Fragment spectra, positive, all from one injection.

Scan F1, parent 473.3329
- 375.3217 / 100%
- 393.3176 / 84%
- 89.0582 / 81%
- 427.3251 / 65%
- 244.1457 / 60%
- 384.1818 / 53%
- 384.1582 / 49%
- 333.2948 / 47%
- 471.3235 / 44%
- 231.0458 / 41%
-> Neutral losses: CH2O2 to 427.3251. Fragments with one fitting formula: 89.0582 C4H9O2+. Often a marker: 89.0582 (polyethylene glycol unit); isomers are possible. Candidate ion formulas, none certain: C28H45N2O4+ (54% of fragment height). RT = 352 s

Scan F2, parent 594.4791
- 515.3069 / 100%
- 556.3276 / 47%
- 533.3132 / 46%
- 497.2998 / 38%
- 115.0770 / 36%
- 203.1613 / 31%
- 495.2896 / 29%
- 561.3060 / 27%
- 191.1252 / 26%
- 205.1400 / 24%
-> Fragments with one fitting formula: 115.0770 C6H11O2+. RT = 452 s

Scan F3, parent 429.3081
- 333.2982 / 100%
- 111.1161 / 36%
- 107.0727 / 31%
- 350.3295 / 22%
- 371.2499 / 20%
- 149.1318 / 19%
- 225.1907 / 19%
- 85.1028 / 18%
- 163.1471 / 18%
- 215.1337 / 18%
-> Fragments with one fitting formula: 111.1161 C8H15+, 85.1028 C6H13+. RT = 353 s

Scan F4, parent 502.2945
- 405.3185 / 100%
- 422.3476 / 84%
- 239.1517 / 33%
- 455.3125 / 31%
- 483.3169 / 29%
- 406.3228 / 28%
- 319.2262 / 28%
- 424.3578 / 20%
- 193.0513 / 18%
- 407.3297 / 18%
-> Unknown. RT = 342 s

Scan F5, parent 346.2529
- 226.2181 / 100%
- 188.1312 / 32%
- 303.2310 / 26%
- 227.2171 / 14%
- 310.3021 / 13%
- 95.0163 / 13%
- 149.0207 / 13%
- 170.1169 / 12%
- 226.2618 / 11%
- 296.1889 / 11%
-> Candidate ion formulas, none certain: C17H36N3O2S+ (70% of fragment height). RT = 319 s

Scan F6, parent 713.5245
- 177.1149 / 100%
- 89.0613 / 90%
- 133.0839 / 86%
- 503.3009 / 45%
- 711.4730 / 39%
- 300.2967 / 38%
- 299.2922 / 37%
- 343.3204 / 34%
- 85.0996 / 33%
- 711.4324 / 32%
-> Fragments with one fitting formula: 89.0613 C4H9O2+, 85.0996 C6H13+. Often a marker: 89.0613 (polyethylene glycol unit); isomers are possible. RT = 455 s

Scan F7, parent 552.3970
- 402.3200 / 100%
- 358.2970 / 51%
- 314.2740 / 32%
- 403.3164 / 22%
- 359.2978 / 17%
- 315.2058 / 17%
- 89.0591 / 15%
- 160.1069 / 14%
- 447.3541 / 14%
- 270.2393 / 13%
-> Fragments with one fitting formula: 89.0591 C4H9O2+. RT = 323 s

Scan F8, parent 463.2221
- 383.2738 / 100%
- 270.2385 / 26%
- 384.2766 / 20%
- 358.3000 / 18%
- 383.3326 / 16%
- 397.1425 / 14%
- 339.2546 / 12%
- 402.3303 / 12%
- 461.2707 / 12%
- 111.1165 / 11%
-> Fragments with one fitting formula: 111.1165 C8H15+. RT = 336 s

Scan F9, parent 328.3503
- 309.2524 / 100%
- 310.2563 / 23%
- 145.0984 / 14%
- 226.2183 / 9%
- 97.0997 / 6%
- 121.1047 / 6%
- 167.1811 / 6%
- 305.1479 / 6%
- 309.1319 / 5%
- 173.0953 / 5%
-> Fragments with one fitting formula: 97.0997 C7H13+. RT = 316 s

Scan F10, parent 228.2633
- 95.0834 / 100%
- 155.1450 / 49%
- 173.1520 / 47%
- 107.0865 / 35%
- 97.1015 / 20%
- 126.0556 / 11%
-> Unassigned. RT = 305 s

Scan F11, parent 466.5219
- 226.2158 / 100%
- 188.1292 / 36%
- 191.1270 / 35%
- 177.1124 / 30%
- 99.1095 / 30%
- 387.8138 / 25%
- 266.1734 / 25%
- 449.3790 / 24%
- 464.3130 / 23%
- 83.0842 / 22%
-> Fragments with one fitting formula: 83.0842 C6H11+. RT = 451 s

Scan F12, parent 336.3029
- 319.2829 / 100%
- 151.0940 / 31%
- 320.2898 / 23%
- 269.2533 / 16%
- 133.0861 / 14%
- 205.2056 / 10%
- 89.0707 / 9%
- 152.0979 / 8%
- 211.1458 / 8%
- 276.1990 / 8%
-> Fragments with one fitting formula: 89.0707 C3H9N2O+. RT = 405 s

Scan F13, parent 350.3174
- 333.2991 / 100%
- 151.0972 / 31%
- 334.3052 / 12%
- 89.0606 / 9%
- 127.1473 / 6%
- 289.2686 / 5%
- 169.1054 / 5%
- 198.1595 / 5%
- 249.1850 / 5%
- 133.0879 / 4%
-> Fragments with one fitting formula: 127.1473 C9H19+, 89.0606 C4H9O2+. RT = 425 s

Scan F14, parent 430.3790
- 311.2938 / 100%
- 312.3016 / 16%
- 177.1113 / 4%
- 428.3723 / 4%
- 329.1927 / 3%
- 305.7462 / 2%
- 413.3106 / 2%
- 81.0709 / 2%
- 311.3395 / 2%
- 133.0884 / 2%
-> Candidate ion formulas, none certain: C27H48N3O+ (59% of fragment height). RT = 407 s

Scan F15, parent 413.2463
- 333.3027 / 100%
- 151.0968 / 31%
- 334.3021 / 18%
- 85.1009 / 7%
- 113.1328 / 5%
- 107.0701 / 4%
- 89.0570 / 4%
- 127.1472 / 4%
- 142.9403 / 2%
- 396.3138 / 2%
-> Fragments with one fitting formula: 113.1328 C8H17+, 85.1009 C6H13+. RT = 355 s

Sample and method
Organism or sample type: Homo sapiens
Mass spectrometer: maXis
Preparation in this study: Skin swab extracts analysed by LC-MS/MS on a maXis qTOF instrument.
Sample: material: skin swab extract
Title: skin swabs
